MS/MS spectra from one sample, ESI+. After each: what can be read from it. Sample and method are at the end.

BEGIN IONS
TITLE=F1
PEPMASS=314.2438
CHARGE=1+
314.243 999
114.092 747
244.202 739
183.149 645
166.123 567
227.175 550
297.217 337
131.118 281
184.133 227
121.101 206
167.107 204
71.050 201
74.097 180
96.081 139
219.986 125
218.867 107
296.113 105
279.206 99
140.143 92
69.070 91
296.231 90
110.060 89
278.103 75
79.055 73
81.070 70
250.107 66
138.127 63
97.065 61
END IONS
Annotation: Mass differences fit NH3 to 297.217. Small ions: 166.123 C10H16NO+, 131.118 C6H15N2O+, 121.101 C9H13+, 114.092 C6H12NO+, 97.065 C6H9O+, 96.081 C6H10N+, 81.070 C6H9+, 79.055 C6H7+, 74.097 C4H12N+, 69.070 C5H9+. Eluted at 1.6 min.

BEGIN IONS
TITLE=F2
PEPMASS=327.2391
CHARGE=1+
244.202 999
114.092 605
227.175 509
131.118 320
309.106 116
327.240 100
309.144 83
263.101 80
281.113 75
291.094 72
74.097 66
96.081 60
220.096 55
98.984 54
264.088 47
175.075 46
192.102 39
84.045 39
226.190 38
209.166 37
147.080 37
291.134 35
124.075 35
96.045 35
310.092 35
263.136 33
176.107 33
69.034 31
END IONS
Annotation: Small ions: 131.118 C6H15N2O+, 114.092 C6H12NO+, 96.081 C6H10N+, 74.097 C4H12N+. Eluted at 1.3 min.

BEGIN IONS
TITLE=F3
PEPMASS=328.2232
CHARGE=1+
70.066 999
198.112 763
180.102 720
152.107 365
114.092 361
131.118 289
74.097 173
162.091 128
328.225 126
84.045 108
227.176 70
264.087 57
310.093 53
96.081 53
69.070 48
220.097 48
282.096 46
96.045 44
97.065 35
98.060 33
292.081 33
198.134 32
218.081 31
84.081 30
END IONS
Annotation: Ion formula probably C16H30N3O4+. Estimated probability 0.83. Eluted at 1.6 min.
Assigned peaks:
328.225 = C16H30N3O4+ precursor
227.176 = C12H23N2O2+ (loss of C4H7NO2)
198.112 = C10H16NO3+ (loss of C6H14N2O)
180.102 = C10H14NO2+ (loss of C6H16N2O2)
162.091 = C10H12NO+ (loss of C6H18N2O3)
152.107 = C9H14NO+ (loss of C7H16N2O3)
131.118 = C6H15N2O+ (loss of C10H15NO3)
114.092 = C6H12NO+
96.081 = C6H10N+
96.045 = C5H6NO+
84.045 = C4H6NO+
74.097 = C4H12N+
70.066 = C4H8N+
69.070 = C5H9+

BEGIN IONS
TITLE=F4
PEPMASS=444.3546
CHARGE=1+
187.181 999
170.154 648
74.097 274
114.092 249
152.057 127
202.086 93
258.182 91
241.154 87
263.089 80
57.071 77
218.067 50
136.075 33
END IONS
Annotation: Small ions: 170.154 C10H20NO+, 114.092 C6H12NO+, 74.097 C4H12N+. Eluted at 1.6 min.

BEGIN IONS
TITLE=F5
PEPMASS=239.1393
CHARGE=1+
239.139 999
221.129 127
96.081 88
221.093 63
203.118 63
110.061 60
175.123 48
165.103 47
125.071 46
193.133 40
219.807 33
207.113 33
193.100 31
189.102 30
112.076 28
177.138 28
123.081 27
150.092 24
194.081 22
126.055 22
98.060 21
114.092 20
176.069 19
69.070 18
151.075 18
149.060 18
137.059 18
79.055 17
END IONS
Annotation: Ion formula probably C12H19N2O3+. Estimated probability 0.84. Eluted at 1.5 min.
Assigned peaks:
239.139 = C12H19N2O3+ precursor
221.129 = C12H17N2O2+ (loss of H2O)
207.113 = C11H15N2O2+ (loss of CH4O)
203.118 = C12H15N2O+ (loss of 2 H2O)
194.081 = C10H12NO3+ (loss of C2H7N)
193.133 = C11H17N2O+ (loss of CH2O2)
189.102 = C11H13N2O+ (loss of CH6O2)
175.123 = C11H15N2+ (loss of CH2O2 + H2O)
165.103 = C9H13N2O+ (loss of C3H6O2)
151.075 = C9H11O2+ (loss of C3H8N2O)
150.092 = C9H12NO+ (loss of C3H7NO2)
149.060 = C9H9O2+ (loss of C3H10N2O)
137.059 = C8H9O2+ (loss of C4H10N2O)
126.055 = C6H8NO2+ (loss of C6H11NO)
125.071 = C6H9N2O+ (loss of C6H10O2)
123.081 = C8H11O+ (loss of C4H8N2O2)
114.092 = C6H12NO+ (loss of C6H7NO2)
112.076 = C6H10NO+ (loss of C6H9NO2)
110.061 = C6H8NO+ (loss of C6H11NO2)
98.060 = C5H8NO+ (loss of C7H11NO2)
96.081 = C6H10N+ (loss of C6H9NO3)
79.055 = C6H7+ (loss of C6H12N2O3)
69.070 = C5H9+ (loss of C7H10N2O3)
Chance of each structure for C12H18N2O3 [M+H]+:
Flutimide, CC(C)C=C1N=C(CC(C)C)C(=O)N(O)C1=O 10%
other 90%

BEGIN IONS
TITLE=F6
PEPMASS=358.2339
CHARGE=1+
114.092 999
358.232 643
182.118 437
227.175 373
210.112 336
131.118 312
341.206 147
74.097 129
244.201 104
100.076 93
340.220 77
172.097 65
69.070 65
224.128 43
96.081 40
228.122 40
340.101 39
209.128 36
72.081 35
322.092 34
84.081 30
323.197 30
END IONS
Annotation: Small ions: 131.118 C6H15N2O+, 114.092 C6H12NO+, 100.076 C5H10NO+, 74.097 C4H12N+, 69.070 C5H9+. Eluted at 1.2 min.

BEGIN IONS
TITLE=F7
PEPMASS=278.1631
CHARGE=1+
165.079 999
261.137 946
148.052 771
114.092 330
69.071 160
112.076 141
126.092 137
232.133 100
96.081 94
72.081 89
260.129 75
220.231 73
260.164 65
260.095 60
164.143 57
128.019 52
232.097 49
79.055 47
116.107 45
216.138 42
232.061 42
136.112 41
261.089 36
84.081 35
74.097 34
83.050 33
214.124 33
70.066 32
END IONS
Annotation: Mass differences fit NH3 to 261.137. Small ions: 126.092 C7H12NO+, 114.092 C6H12NO+, 112.076 C6H10NO+, 96.081 C6H10N+, 72.081 C4H10N+, 69.071 C5H9+. Eluted at 1.3 min.

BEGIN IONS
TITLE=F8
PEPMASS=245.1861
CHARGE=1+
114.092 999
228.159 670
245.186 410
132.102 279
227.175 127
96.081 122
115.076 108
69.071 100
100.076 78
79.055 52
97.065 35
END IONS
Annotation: Tentatively N-(6-aminohexanoyl)-6-aminohexanoic acid, NCCCCCC(=O)NCCCCCC(=O)O (C12H24N2O3, [M+H]+). Class: Fatty Acyls. Estimated probability 0.59. Eluted at 1.6 min.
Assigned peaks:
245.186 = C12H25N2O3+ precursor
228.159 = C12H22NO3+ (loss of NH3)
227.175 = C12H23N2O2+ (loss of H2O)
132.102 = C6H14NO2+ (loss of C6H11NO)
115.076 = C6H11O2+ (loss of C6H14N2O)
114.092 = C6H12NO+ (loss of C6H13NO2)
100.076 = C5H10NO+ (loss of C7H15NO2)
96.081 = C6H10N+ (loss of C6H15NO3)
79.055 = C6H7+ (loss of C6H18N2O3)
69.071 = C5H9+ (loss of C7H16N2O3)
Chance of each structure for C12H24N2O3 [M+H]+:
N-(6-aminohexanoyl)-6-aminohexanoic acid, NCCCCCC(=O)NCCCCCC(=O)O 59%
other 41%

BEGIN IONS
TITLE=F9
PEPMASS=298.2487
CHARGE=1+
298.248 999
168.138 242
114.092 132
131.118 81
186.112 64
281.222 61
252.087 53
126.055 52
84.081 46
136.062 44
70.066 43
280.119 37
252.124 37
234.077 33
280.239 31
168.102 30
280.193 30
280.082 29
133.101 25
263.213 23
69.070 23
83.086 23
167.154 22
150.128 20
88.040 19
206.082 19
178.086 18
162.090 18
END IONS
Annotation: Ion formula probably C16H32N3O2+. Estimated probability 0.56. Eluted at 1.7 min.
Assigned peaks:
298.248 = C16H32N3O2+ precursor
280.239 = C16H30N3O+ (loss of H2O)
263.213 = C16H27N2O+ (loss of H2O + NH3)
168.138 = C10H18NO+ (loss of C6H14N2O)
168.102 = C9H14NO2+ (loss of C7H18N2)
167.154 = C10H19N2+ (loss of C6H13NO2)
150.128 = C10H16N+ (loss of C6H16N2O2)
133.101 = C10H13+ (loss of C6H19N3O2)
131.118 = C6H15N2O+ (loss of C10H17NO)
126.055 = C6H8NO2+ (loss of C10H24N2)
114.092 = C6H12NO+ (loss of C10H20N2O)
88.040 = C3H6NO2+
84.081 = C5H10N+
83.086 = C6H11+
70.066 = C4H8N+
69.070 = C5H9+

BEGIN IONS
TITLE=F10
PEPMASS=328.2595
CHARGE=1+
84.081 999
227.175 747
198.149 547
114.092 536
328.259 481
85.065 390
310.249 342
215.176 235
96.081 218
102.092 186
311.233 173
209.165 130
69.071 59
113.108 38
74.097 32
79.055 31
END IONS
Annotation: C17H34N3O3+; most likely C17H33N3O3 as [M+H]+. No structure assigned. Estimated probability 0.86. Eluted at 1.8 min.
Assigned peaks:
328.259 = C17H34N3O3+ precursor
227.175 = C12H23N2O2+ (loss of C5H11NO)
215.176 = C11H23N2O2+ (loss of C6H11NO)
209.165 = C12H21N2O+ (loss of C5H13NO2)
198.149 = C11H20NO2+ (loss of C6H14N2O)
114.092 = C6H12NO+
102.092 = C5H12NO+
96.081 = C6H10N+
85.065 = C5H9O+
84.081 = C5H10N+
69.071 = C5H9+

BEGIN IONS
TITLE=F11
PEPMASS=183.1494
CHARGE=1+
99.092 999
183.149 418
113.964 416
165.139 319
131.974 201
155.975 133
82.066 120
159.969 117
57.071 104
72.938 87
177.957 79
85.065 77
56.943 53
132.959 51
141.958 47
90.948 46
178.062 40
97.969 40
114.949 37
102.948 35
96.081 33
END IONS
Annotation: Mass differences fit H2O to 165.139. Small ions: 99.092 C5H11N2+, 85.065 C5H9O+, 82.066 C5H8N+. Eluted at 1.2 min.

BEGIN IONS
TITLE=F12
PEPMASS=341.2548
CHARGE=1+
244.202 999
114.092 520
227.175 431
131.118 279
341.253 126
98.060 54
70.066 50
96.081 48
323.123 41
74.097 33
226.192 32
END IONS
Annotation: C17H33N4O3+; most likely C17H32N4O3 as [M+H]+. No structure assigned. Estimated probability 0.80. Eluted at 1.5 min.
Assigned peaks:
341.253 = C17H33N4O3+ precursor
244.202 = C12H26N3O2+ (loss of C5H7NO)
227.175 = C12H23N2O2+ (loss of C5H10N2O)
131.118 = C6H15N2O+
114.092 = C6H12NO+
98.060 = C5H8NO+
96.081 = C6H10N+
70.066 = C4H8N+

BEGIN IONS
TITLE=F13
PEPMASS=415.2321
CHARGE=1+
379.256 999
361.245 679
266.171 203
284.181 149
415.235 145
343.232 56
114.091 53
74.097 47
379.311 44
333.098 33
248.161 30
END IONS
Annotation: Mass differences fit HCl to 379.256. Small ions: 114.091 C6H12NO+. Eluted at 1.7 min.

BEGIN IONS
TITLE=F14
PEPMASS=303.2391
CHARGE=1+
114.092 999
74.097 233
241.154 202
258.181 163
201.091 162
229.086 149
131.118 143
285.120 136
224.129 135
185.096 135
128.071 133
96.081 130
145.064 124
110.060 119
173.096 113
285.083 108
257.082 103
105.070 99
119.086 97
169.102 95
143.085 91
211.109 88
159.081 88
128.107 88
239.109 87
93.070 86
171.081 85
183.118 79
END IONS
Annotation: Mass differences fit C2H7N to 258.181. Small ions: 131.118 C6H15N2O+, 128.107 C7H14NO+, 128.071 C6H10NO2+, 114.092 C6H12NO+, 110.060 C6H8NO+, 96.081 C6H10N+, 93.070 C7H9+, 74.097 C4H12N+. Formula candidates: C14H31N4O3+, score 0.10. Eluted at 1.6 min.

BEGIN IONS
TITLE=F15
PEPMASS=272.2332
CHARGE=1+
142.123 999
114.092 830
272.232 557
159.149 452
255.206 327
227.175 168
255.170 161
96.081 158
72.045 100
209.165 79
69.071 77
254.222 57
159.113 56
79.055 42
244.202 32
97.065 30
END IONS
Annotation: Mass differences fit C2H7N to 227.175. Small ions: 159.113 C7H15N2O2+, 142.123 C8H16NO+, 114.092 C6H12NO+, 96.081 C6H10N+, 72.045 C3H6NO+, 69.071 C5H9+. Eluted at 1.4 min.

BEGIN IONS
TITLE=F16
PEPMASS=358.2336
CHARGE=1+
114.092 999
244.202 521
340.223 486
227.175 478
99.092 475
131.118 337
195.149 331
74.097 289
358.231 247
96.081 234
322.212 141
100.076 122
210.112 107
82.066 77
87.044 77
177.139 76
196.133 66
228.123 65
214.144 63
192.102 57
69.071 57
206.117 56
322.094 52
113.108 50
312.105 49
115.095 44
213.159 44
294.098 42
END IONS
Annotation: C17H32N3O5+; most likely C17H31N3O5 as [M+H]+. No structure assigned. Estimated probability 0.85. Eluted at 1.6 min.
Assigned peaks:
358.231 = C17H32N3O5+ precursor
228.123 = C11H18NO4+ (loss of C6H14N2O)
227.175 = C12H23N2O2+ (loss of C5H9NO3)
214.144 = C11H20NO3+ (loss of C6H12N2O2)
210.112 = C11H16NO3+ (loss of C6H16N2O2)
196.133 = C11H18NO2+ (loss of C6H14N2O3)
195.149 = C11H19N2O+ (loss of C6H13NO4)
192.102 = C11H14NO2+ (loss of C6H18N2O3)
177.139 = C11H17N2+ (loss of C6H15NO5)
131.118 = C6H15N2O+
114.092 = C6H12NO+
113.108 = C6H13N2+
100.076 = C5H10NO+
99.092 = C5H11N2+
96.081 = C6H10N+
87.044 = C4H7O2+
82.066 = C5H8N+
74.097 = C4H12N+
69.071 = C5H9+

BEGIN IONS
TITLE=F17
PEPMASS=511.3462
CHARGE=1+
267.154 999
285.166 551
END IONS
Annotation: Ion formula C24H48N4NaO6+; adduct and structure open. Another ion of the same compound would help confirm this. Eluted at 1.4 min.

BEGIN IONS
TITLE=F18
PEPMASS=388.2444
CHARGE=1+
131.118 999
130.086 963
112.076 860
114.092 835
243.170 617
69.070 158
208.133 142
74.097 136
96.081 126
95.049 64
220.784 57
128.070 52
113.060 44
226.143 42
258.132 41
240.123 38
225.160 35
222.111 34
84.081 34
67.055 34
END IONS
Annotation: Ion formula probably C18H34N3O6+. Estimated probability 0.82. Eluted at 1.6 min.
Assigned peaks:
243.170 = C12H23N2O3+ (loss of C6H11NO3)
208.133 = C12H18NO2+ (loss of C6H16N2O4)
131.118 = C6H15N2O+
130.086 = C6H12NO2+
128.070 = C6H10NO2+
114.092 = C6H12NO+
113.060 = C6H9O2+
112.076 = C6H10NO+
96.081 = C6H10N+
95.049 = C6H7O+
74.097 = C4H12N+
69.070 = C5H9+

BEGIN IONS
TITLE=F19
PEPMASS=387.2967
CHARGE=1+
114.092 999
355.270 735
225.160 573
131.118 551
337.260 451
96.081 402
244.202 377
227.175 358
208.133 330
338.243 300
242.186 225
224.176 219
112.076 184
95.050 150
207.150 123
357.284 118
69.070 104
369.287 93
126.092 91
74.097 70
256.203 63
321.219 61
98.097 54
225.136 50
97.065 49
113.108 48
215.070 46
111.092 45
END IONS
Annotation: Ion formula probably C19H39N4O4+. Estimated probability 0.72. Eluted at 1.7 min.
Assigned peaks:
369.287 = C19H37N4O3+ (loss of H2O)
355.270 = C18H35N4O3+ (loss of CH4O)
337.260 = C18H33N4O2+ (loss of CH6O2)
256.203 = C13H26N3O2+ (loss of C6H13NO2)
227.175 = C12H23N2O2+ (loss of C7H16N2O2)
225.160 = C12H21N2O2+ (loss of C7H18N2O2)
224.176 = C12H22N3O+ (loss of C7H17NO3)
208.133 = C12H18NO2+ (loss of C7H21N3O2)
207.150 = C12H19N2O+ (loss of C7H20N2O3)
131.118 = C6H15N2O+
126.092 = C7H12NO+
114.092 = C6H12NO+
113.108 = C6H13N2+
112.076 = C6H10NO+
111.092 = C6H11N2+
98.097 = C6H12N+
97.065 = C6H9O+
96.081 = C6H10N+
95.050 = C6H7O+
74.097 = C4H12N+
69.070 = C5H9+

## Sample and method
Source given for the study: environmental samples
Mass spectrometer: Q Exactive
Sample: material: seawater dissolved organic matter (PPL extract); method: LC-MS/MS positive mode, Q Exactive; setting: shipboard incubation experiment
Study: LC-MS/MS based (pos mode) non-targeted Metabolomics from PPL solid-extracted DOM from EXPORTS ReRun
